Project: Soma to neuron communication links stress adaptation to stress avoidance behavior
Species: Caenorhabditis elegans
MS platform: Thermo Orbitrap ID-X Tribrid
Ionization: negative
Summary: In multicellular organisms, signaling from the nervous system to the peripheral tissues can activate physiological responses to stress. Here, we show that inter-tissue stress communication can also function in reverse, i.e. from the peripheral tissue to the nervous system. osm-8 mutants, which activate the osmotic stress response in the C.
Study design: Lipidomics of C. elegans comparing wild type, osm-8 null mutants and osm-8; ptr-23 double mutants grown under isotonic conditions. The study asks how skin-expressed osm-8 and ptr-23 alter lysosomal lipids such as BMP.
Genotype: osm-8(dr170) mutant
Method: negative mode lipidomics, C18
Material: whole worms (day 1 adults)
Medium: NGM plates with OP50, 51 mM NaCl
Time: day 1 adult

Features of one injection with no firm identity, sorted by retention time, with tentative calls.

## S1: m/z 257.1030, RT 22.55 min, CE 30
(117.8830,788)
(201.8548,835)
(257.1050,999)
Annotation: Ion formula probably C12H17O6-. A better scan would help confirm this. The spectrum may be mixed.

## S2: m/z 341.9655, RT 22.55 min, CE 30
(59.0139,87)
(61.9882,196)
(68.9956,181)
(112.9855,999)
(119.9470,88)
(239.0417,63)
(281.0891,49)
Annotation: Likely inorganic or metal-containing ion. A better scan would help confirm this.

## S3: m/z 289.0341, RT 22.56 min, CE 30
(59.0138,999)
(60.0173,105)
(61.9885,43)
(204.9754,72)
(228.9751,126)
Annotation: Formula candidates: C14H9O7- (score 0.16, explains 33%); C9H10ClN4O5- (score 0.13, explains 40%). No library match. The spectrum may be mixed.

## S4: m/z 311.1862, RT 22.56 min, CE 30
(59.0139,152) (C2H3O2-)
(61.9882,184)
(83.0249,477)
(98.0246,205)
(146.9661,157)
(223.2067,999) (C15H27O-)
(235.9736,192)
(267.1956,476) (C16H27O3-)
(278.9185,69)
(279.9192,99)
Annotation: Ion formula probably C17H27O5-. The spectrum may be mixed.

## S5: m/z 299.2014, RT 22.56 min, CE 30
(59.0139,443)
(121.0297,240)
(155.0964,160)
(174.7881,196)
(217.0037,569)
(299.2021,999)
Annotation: Ion formula probably C20H27O2-. A better scan would help confirm this. The spectrum may be mixed.

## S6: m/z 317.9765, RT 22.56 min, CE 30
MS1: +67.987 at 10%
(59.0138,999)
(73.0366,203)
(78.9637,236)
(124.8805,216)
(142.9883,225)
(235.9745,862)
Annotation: Probably not a sample metabolite as such: salt cluster ion, C6H11NO8PNaK-. A better scan would help confirm this.

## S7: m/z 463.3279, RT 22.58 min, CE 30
(59.0139,412) (C2H3O2-)
(67.9603,127)
(113.1065,141)
(196.2258,118)
(283.2640,999) (C18H35O2-)
(323.0244,132)
(403.3053,185) (C22H43O6-)
Annotation: Ion formula probably C24H47O8-. This ion alone may not settle the call. The spectrum may be mixed.

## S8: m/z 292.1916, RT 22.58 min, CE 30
(59.0138,302) (C2H3O2-)
(61.9884,999)
(64.9856,151)
(92.0794,142)
(149.8627,160)
(193.1606,444) (C13H21O-)
(216.1265,154)
(248.2031,468)
(249.1852,201) (C16H25O2-)
Annotation: Ion formula probably C17H26NO3-. This ion alone may not settle the call. The spectrum may be mixed.
